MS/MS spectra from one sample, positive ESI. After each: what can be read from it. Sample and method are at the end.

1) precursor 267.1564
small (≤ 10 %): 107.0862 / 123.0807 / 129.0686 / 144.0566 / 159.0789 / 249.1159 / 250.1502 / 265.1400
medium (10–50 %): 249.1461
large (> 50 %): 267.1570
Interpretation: Likely formula C13H24O4 ([M+Na]+, ion C13H24NaO4+). tR 3.8 min.
Peaks: 107.0862 C8H11+; 249.1461 C13H22NaO3+ (H2O lost); 267.1570 C13H24NaO4+ (precursor)
Ranked candidates for C13H24O4 [M+Na]+: 0.26 Brassylic acid, O=C(O)CCCCCCCCCCCC(=O)O; 0.74 none of these

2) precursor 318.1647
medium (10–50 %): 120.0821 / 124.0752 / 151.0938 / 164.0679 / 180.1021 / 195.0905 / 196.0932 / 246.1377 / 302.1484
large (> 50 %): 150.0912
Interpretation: Best ion formula, uncertain: C16H25NNaO4+. Another ion of the same compound would help confirm this. tR 3.9 min.
Peaks: 120.0821 C8H10N+; 124.0752 C7H10NO+; 150.0912 C9H12NO+; 164.0679 C7H11NNaO2+; 180.1021 C10H14NO2+; 196.0932 C8H15NNaO3+

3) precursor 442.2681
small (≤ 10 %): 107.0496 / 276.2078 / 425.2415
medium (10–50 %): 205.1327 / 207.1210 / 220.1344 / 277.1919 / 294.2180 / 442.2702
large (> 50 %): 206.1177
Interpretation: Likely formula C25H35N3O4 ([M+H]+, ion C25H36N3O4+). Likely class: Phenols. tR 3.6 min.
Peaks: 107.0496 C7H7O+; 205.1327 C12H17N2O+; 206.1177 C12H16NO2+; 220.1344 C13H18NO2+; 276.2078 C16H26N3O+; 277.1919 C16H25N2O2+; 294.2180 C16H28N3O2+; 425.2415 C25H33N2O4+ (NH3 lost); 442.2702 C25H36N3O4+ (precursor)
Ranked candidates for C25H35N3O4 [M+H]+: 0.11 NCCCCN(CCCNC(=O)CCc1ccc(O)cc1)C(=O)CCc1ccc(O)cc1 (in silico); 0.05 O=C(CCc1ccc(O)cc1)NCCCCNCCCNC(=O)CCc1ccc(O)cc1 (in silico); 0.84 none of these

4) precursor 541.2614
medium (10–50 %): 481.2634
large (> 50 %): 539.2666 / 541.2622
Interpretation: Best ion formula, uncertain: C22H46KO12+. Another ion of the same compound would help confirm this. tR 3.7 min.

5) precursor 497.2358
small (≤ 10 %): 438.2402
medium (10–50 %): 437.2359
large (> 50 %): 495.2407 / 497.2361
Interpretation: Best ion formula, uncertain: C20H42KO11+. Another ion of the same compound would help confirm this. Much of the strong signal is not assigned to this ion. tR 3.6 min.

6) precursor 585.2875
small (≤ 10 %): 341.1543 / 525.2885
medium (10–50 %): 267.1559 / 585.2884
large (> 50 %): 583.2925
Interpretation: Best ion formula, uncertain: C24H50KO13+. Another ion of the same compound would help confirm this. Much of the strong signal is not assigned to this ion. tR 3.8 min.

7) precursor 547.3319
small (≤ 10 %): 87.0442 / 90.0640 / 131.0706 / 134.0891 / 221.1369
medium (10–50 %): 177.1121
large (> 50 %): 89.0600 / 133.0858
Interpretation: Likely dodecaethylene glycol, OCCOCCOCCOCCOCCOCCOCCOCCOCCOCCOCCOCCO (C24H50O13, [M+H]+). Likely class: Organooxygen compounds. tR 3.8 min.
Peaks: 87.0442 C4H7O2+; 89.0600 C4H9O2+ (piece *CCOCCO); 131.0706 C6H11O3+; 133.0858 C6H13O3+ (piece *CCOCCOCCO); 177.1121 C8H17O4+ (piece *CCOCCOCCOCCO); 221.1369 C10H21O5+ (piece *CCOCCOCCOCCOCCO)
Ranked candidates for C24H50O13 [M+H]+: 0.83 dodecaethylene glycol, OCCOCCOCCOCCOCCOCCOCCOCCOCCOCCOCCOCCO; 0.17 none of these

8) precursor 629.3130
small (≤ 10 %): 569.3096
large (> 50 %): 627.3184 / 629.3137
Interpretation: Best ion formula, uncertain: C26H54KO14+. Another ion of the same compound would help confirm this. tR 3.9 min.

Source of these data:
Organism or sample type: Homo sapiens
MS platform: maXis
Preparation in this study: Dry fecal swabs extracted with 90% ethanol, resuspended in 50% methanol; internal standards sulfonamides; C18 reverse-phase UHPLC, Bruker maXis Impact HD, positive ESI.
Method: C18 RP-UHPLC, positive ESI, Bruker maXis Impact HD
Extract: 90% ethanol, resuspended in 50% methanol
Material: feces (swab extract)
Project: feeding study
